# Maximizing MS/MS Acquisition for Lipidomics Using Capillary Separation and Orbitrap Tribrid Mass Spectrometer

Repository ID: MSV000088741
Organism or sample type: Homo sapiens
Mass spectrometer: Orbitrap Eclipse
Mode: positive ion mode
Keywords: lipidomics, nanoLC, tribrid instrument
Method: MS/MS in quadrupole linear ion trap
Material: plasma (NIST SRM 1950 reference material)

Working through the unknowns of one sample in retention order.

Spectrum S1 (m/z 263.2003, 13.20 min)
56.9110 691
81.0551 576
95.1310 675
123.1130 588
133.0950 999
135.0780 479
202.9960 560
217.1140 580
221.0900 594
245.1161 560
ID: No confident match or formula.

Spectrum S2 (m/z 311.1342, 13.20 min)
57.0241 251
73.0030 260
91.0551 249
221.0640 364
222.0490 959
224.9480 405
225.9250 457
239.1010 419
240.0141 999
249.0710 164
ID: Likely siloxane background ion. This scan alone may not settle the call.

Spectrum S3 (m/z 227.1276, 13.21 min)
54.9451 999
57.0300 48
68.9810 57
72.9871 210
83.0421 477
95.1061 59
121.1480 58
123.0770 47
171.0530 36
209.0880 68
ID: Composition C12H19O4+; not identified further. This scan alone may not settle the call. Some main peaks are unassigned, so the spectrum may be mixed.

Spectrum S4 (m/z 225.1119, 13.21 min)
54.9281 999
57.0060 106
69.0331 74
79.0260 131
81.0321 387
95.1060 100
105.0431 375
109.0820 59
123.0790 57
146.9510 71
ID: Composition C12H17O4+; not identified further. This scan alone may not settle the call.

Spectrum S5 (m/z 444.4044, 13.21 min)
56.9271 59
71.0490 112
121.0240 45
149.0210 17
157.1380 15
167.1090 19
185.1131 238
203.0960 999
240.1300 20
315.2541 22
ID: Composition C26H54NO4+; not identified further. This scan alone may not settle the call.

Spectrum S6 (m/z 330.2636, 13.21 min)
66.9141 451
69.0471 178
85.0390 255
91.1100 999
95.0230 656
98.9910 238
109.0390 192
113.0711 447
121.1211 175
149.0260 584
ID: Ion formula probably C18H36NO4+. Some main peaks are unassigned, so the spectrum may be mixed.

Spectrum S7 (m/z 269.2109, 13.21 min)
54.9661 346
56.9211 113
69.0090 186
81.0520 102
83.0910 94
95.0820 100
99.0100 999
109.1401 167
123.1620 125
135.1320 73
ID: Composition C16H29O3+; not identified further. This scan alone may not settle the call. Some main peaks are unassigned, so the spectrum may be mixed.

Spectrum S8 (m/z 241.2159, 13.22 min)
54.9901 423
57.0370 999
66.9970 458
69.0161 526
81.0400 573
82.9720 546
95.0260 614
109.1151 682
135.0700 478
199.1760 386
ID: Ion formula probably C15H29O2+. This scan alone may not settle the call. Some main peaks are unassigned, so the spectrum may be mixed.

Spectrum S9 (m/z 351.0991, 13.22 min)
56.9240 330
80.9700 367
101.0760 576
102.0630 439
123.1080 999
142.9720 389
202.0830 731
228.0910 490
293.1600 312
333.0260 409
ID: Not annotated.

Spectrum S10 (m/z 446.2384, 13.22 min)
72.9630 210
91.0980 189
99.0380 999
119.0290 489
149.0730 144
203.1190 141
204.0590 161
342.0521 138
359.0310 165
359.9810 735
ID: Ion formula probably C21H36NO9+. This scan alone may not settle the call. Some main peaks are unassigned, so the spectrum may be mixed.

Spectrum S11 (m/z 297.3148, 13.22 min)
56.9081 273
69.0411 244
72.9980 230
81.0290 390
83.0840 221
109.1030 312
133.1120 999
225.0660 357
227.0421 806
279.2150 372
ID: Unknown.

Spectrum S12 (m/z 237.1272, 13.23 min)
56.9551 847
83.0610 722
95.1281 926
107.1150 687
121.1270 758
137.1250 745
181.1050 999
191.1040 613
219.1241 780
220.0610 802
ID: Not annotated.

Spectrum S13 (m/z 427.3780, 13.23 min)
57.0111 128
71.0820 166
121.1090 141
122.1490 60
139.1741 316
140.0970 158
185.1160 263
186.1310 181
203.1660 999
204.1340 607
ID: Ion formula probably C26H51O4+.

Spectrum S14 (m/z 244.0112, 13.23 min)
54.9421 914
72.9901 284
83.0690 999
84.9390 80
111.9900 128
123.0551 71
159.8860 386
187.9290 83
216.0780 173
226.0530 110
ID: Not annotated.

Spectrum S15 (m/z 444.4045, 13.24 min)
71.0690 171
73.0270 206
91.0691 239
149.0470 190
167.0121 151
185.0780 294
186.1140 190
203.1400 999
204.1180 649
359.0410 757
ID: Composition C26H54NO4+; not identified further. This scan alone may not settle the call. Some main peaks are unassigned, so the spectrum may be mixed.

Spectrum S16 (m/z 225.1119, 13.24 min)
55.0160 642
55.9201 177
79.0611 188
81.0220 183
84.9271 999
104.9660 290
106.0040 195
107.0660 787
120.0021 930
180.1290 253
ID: Composition C12H17O4+; not identified further. This scan alone may not settle the call. Some main peaks are unassigned, so the spectrum may be mixed.

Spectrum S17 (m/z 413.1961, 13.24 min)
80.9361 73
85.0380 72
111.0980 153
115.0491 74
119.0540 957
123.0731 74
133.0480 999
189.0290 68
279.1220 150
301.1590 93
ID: Composition C24H29O6+; not identified further. This scan alone may not settle the call.

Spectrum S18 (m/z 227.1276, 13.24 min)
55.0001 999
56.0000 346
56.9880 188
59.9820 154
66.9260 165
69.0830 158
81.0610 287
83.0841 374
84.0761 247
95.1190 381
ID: Composition C12H19O4+; not identified further. This scan alone may not settle the call. Some main peaks are unassigned, so the spectrum may be mixed.

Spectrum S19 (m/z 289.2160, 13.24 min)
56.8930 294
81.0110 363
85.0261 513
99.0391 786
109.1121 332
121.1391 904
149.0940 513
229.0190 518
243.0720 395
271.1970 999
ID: Ion formula probably C19H29O2+. This scan alone may not settle the call. Some main peaks are unassigned, so the spectrum may be mixed.

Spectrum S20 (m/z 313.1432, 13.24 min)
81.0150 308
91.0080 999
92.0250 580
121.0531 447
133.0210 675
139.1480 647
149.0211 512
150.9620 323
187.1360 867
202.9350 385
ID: Ion formula probably C19H21O4+. Some main peaks are unassigned, so the spectrum may be mixed.

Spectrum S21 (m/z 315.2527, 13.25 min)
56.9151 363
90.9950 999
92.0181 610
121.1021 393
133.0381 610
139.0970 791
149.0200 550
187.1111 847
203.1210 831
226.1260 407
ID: Ion formula probably C18H35O4+. This scan alone may not settle the call. Some main peaks are unassigned, so the spectrum may be mixed.

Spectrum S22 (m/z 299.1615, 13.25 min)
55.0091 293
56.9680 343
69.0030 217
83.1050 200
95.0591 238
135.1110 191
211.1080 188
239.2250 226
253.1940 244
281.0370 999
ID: Unknown.

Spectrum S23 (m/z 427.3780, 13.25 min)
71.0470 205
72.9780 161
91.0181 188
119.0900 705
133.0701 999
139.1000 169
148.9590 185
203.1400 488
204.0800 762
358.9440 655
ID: Composition C26H51O4+; not identified further. This scan alone may not settle the call. Some main peaks are unassigned, so the spectrum may be mixed.

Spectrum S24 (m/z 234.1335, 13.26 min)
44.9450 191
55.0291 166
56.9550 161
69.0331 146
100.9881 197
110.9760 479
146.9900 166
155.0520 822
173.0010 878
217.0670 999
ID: No confident match or formula.

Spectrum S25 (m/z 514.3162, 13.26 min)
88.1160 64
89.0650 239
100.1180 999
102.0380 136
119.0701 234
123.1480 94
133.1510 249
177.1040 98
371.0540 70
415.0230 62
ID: Ion formula probably C30H44NO6+. This scan alone may not settle the call. Some main peaks are unassigned, so the spectrum may be mixed.

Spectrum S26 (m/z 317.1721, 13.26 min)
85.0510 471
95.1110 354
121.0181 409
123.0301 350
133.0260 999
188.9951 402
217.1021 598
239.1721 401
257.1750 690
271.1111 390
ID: Ion formula probably C17H26NaO4+. This ion alone may not settle the call.

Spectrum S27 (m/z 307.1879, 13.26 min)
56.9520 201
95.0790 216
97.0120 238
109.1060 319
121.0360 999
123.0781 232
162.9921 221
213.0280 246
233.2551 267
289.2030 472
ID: Ion formula probably C16H28NaO4+. This spectrum alone may not be enough to confirm it.

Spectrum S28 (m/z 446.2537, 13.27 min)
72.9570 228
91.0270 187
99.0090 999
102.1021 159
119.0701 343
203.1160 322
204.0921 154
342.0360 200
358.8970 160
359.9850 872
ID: Unassigned.

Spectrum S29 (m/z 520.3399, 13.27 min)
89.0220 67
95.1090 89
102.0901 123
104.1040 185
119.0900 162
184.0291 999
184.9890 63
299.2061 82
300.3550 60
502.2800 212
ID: Ion formula probably C26H51NO7P+. This scan alone may not settle the call.

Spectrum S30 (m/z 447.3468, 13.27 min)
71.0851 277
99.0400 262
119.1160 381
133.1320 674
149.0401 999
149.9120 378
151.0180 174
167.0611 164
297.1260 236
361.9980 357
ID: Ion formula probably C28H47O4+. Some main peaks are unassigned, so the spectrum may be mixed.

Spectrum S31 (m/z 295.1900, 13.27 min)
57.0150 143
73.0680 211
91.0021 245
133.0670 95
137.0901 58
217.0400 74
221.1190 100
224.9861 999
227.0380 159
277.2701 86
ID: Ion formula probably C17H27O4+. This ion alone may not settle the call. Some main peaks are unassigned, so the spectrum may be mixed.

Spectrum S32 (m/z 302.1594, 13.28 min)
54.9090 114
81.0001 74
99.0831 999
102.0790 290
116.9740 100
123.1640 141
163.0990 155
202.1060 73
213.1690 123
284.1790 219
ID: Composition C14H24NO6+; not identified further. This scan alone may not settle the call. Some main peaks are unassigned, so the spectrum may be mixed.

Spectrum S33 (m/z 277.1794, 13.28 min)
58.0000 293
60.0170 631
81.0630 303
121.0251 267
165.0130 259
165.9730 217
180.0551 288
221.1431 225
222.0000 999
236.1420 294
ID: Ion formula probably C17H25O3+. This scan alone may not settle the call. Some main peaks are unassigned, so the spectrum may be mixed.

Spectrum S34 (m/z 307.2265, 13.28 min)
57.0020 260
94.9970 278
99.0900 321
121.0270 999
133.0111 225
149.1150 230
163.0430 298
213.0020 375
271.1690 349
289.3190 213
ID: Unknown.
